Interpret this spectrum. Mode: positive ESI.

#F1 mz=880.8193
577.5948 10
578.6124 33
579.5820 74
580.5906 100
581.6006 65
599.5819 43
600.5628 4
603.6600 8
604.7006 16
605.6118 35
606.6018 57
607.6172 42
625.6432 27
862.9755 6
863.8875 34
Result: Ion formula probably C55H108NO6+. What was isolated is the M+2 isotope of that ion. Retention time: 70.6 min.

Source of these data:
Organism: Mus musculus
Instrument: LTQ Orbitrap Velos Pro
Run details: method: lipidomics LC-MS/MS positive mode, LTQ Orbitrap Velos Pro; material: lung; time: 7 days
Data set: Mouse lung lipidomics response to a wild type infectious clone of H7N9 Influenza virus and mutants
